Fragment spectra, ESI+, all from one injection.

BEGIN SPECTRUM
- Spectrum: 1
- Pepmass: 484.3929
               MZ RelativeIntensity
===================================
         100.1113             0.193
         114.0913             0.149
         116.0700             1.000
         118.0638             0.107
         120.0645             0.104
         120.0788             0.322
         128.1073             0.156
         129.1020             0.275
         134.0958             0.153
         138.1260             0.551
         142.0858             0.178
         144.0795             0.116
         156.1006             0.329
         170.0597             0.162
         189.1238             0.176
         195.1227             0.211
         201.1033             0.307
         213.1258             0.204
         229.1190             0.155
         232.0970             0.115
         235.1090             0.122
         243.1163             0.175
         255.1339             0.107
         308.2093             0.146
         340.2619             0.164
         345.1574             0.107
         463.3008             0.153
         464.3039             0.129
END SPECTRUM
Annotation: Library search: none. No confident formula. By mass alone: 120.0645 C4H10NO3+, 116.0700 C5H10NO2+, 100.1113 C6H14N+. RT = 338 s

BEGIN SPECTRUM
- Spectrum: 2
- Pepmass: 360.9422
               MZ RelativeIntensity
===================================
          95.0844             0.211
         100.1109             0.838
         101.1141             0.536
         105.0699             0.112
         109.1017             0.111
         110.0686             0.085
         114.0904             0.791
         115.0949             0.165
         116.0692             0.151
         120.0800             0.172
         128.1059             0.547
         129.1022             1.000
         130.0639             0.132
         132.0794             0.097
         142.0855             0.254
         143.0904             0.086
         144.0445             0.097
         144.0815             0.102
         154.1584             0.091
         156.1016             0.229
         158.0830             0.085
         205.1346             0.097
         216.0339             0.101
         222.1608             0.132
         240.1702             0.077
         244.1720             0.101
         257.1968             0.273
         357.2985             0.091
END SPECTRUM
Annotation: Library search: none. No confident formula. By mass alone: 154.1584 C10H20N+, 116.0692 C5H10NO2+, 109.1017 C8H13+, 100.1109 C6H14N+. RT = 339 s

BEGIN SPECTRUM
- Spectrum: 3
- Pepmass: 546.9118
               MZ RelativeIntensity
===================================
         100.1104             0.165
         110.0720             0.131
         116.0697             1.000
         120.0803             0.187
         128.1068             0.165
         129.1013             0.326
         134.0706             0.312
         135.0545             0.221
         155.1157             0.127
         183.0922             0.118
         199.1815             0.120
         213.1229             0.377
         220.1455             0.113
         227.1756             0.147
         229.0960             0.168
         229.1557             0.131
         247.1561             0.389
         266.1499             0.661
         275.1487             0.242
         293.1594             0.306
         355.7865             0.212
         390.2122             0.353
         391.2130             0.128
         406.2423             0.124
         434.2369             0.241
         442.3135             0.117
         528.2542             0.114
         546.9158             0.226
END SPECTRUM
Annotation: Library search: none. No confident formula. By mass alone: 116.0697 C5H10NO2+, 100.1104 C6H14N+. RT = 341 s

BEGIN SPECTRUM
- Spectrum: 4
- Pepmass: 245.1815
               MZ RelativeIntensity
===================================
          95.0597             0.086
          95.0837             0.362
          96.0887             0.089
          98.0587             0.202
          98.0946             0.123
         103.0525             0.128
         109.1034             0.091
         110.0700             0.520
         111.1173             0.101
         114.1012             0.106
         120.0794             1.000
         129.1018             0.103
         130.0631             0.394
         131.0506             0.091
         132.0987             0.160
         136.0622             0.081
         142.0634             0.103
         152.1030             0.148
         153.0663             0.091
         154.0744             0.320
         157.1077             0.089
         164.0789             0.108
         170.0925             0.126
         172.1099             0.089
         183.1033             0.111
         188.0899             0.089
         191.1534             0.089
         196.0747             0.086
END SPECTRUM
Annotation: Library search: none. No confident formula. By mass alone: 98.0946 C6H12N+. RT = 343 s

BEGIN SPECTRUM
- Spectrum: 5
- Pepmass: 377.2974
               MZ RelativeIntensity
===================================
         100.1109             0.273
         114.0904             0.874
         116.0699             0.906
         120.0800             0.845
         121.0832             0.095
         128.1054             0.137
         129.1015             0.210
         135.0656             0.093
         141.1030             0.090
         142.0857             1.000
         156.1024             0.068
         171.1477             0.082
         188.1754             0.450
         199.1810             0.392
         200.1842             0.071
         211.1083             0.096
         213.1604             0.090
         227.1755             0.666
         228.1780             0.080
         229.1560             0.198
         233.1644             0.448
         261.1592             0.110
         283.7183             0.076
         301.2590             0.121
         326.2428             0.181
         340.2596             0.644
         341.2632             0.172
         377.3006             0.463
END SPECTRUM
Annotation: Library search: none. No confident formula. By mass alone: 141.1030 C7H13N2O+, 116.0699 C5H10NO2+, 100.1109 C6H14N+. RT = 344 s

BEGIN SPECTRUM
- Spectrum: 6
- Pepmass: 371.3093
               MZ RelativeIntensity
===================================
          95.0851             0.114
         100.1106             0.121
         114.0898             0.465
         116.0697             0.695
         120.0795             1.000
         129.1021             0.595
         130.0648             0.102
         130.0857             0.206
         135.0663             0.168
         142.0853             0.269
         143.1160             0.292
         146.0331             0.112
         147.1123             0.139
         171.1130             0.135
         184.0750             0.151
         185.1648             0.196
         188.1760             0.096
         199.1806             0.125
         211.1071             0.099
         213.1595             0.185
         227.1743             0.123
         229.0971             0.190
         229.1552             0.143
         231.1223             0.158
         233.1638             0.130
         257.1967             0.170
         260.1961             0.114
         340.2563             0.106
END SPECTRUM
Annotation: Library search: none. No confident formula. By mass alone: 116.0697 C5H10NO2+, 100.1106 C6H14N+. RT = 345 s

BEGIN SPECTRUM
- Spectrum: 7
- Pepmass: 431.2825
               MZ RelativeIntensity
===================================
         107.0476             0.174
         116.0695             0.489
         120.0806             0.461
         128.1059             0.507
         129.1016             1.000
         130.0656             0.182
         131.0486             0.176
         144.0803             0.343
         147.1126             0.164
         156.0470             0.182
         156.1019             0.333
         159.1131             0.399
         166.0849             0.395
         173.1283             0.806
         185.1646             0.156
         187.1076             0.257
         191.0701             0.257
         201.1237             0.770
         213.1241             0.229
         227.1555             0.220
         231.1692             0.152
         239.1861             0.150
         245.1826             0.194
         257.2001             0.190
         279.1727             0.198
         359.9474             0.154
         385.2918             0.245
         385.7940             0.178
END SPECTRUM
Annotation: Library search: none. No confident formula. By mass alone: 116.0695 C5H10NO2+. RT = 346 s

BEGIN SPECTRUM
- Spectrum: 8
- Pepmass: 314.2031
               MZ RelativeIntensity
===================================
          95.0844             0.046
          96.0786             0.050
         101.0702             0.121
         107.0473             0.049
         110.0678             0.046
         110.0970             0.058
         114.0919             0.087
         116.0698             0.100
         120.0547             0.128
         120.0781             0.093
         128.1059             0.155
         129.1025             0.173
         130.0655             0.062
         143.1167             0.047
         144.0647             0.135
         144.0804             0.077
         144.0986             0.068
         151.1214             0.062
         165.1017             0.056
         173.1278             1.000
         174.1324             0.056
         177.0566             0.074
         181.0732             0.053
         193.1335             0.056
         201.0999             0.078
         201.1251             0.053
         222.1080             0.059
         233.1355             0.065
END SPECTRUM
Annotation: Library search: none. No confident formula. By mass alone: 116.0698 C5H10NO2+, 110.0970 C7H12N+, 101.0702 C4H9N2O+. RT = 348 s

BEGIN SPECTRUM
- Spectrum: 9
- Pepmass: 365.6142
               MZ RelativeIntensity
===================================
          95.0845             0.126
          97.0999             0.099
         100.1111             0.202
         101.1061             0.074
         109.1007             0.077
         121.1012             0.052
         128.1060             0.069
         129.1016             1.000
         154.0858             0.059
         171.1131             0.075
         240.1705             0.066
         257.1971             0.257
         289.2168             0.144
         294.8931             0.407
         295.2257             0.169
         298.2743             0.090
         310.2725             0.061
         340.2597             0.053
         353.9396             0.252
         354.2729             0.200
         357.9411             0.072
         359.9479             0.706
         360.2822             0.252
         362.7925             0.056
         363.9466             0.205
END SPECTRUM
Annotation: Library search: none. No confident formula. By mass alone: 121.1012 C9H13+, 101.1061 C5H13N2+, 100.1111 C6H14N+, 97.0999 C7H13+. RT = 348 s

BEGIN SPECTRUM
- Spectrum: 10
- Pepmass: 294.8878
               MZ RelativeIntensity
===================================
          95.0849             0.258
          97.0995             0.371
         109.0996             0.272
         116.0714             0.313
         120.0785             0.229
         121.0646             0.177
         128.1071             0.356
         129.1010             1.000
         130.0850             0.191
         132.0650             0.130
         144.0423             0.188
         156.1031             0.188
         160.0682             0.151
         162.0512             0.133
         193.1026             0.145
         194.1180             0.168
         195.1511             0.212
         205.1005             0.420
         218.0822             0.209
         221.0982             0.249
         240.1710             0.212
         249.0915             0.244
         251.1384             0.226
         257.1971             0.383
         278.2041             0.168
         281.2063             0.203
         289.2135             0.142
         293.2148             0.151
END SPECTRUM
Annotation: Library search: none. No confident formula. RT = 351 s

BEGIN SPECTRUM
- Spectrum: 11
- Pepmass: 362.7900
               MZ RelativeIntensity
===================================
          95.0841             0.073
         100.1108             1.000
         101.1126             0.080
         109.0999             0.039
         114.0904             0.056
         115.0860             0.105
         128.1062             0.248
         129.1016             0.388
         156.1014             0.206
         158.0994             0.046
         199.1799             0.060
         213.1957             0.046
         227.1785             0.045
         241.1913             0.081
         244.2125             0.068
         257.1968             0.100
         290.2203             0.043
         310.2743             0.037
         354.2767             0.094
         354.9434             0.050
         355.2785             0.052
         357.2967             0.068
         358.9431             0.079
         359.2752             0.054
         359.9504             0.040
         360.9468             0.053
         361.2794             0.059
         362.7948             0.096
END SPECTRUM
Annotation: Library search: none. No confident formula. By mass alone: 115.0860 C5H11N2O+, 100.1108 C6H14N+. RT = 354 s

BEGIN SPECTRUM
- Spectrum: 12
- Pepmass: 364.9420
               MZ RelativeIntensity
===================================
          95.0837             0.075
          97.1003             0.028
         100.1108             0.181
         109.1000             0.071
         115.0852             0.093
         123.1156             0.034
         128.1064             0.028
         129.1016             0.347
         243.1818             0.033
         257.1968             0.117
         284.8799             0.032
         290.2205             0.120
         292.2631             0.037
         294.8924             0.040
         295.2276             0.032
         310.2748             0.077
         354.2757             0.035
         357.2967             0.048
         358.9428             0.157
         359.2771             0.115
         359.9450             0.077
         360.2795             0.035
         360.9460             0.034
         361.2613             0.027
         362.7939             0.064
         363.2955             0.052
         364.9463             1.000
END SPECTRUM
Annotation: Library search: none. No confident formula. By mass alone: 115.0852 C5H11N2O+, 100.1108 C6H14N+, 97.1003 C7H13+. RT = 359 s

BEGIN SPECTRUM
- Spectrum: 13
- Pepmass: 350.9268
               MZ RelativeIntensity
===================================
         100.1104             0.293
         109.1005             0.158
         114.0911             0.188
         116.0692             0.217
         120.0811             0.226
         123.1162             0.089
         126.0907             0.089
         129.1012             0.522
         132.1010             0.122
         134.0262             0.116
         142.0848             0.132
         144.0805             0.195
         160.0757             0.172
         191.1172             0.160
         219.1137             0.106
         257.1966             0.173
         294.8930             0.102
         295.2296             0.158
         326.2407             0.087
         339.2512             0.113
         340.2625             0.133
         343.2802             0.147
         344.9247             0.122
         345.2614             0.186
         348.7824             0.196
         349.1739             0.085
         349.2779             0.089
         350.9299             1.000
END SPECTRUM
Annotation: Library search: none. No confident formula. By mass alone: 116.0692 C5H10NO2+, 100.1104 C6H14N+. RT = 360 s

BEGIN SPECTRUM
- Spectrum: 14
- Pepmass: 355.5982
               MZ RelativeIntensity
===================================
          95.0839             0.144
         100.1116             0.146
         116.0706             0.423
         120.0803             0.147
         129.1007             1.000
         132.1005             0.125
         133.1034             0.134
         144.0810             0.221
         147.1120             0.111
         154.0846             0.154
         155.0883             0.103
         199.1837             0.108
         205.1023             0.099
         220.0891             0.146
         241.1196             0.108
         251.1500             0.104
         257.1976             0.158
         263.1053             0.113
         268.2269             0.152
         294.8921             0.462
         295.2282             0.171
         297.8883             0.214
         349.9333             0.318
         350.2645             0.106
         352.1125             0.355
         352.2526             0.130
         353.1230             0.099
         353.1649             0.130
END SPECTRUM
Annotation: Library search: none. No confident formula. By mass alone: 116.0706 C5H10NO2+, 100.1116 C6H14N+. RT = 360 s

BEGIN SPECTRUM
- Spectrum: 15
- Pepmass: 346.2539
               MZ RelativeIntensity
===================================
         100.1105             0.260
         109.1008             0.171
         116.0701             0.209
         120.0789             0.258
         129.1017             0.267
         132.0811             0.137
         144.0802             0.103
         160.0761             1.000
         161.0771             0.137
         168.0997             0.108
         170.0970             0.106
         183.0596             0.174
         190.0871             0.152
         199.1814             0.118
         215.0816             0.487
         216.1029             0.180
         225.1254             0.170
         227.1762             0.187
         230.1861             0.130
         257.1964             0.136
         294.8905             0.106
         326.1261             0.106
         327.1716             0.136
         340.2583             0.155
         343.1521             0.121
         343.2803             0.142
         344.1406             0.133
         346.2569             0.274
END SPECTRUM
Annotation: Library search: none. No confident formula. By mass alone: 116.0701 C5H10NO2+, 100.1105 C6H14N+. RT = 361 s

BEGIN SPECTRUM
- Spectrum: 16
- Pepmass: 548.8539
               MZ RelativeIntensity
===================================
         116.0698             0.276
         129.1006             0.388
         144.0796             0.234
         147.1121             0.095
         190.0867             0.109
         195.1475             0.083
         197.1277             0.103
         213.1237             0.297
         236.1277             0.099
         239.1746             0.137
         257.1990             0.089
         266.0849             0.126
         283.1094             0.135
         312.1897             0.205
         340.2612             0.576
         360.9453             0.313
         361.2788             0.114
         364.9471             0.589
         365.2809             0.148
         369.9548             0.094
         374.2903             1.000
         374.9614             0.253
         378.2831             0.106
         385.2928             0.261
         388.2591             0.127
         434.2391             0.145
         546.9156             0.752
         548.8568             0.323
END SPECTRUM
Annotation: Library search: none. No confident formula. By mass alone: 116.0698 C5H10NO2+. RT = 361 s

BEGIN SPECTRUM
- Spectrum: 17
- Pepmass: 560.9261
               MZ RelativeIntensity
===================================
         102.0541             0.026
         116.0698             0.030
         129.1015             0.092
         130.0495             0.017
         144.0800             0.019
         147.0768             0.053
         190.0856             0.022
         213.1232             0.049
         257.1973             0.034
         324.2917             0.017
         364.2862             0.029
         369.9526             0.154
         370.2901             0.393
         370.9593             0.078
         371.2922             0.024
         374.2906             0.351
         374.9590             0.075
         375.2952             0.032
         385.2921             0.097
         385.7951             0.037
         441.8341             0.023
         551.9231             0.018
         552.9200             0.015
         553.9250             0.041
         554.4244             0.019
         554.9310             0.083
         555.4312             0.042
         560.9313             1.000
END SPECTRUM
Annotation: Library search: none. No confident formula. By mass alone: 116.0698 C5H10NO2+, 102.0541 C4H8NO2+. RT = 365 s

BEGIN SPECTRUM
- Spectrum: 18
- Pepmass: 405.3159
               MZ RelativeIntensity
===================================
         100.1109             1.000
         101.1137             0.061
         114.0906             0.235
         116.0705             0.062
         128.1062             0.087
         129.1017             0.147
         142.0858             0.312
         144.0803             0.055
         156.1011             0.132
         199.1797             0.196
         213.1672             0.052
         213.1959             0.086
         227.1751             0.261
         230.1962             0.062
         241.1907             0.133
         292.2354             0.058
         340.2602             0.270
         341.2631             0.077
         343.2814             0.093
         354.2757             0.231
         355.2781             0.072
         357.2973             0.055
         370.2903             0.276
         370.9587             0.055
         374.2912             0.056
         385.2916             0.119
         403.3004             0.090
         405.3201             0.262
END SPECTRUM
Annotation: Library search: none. No confident formula. By mass alone: 116.0705 C5H10NO2+, 100.1109 C6H14N+. RT = 366 s

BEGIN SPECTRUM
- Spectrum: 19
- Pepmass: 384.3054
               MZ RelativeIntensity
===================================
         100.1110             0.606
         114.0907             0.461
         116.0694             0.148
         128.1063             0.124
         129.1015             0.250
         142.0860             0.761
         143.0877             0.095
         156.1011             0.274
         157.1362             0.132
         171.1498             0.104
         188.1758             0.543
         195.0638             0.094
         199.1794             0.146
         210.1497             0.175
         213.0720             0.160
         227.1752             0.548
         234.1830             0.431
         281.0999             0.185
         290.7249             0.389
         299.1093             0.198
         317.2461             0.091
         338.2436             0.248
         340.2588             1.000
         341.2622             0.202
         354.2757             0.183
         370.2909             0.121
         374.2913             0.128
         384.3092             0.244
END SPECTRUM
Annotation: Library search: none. Candidate ion formulas, none certain: C22H42NO4+ 0.09. By mass alone: 116.0694 C5H10NO2+, 100.1110 C6H14N+. RT = 368 s

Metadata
Sample origin: Photorhabdus or Xenorhabdus
MS platform: impact
Preparation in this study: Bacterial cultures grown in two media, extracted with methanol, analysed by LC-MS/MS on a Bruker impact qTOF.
Sample: method: Bruker impact qTOF LC-MS/MS; material: bacterial culture extract; extract: methanol
Title: PhotoXeno Thai screen
Tags: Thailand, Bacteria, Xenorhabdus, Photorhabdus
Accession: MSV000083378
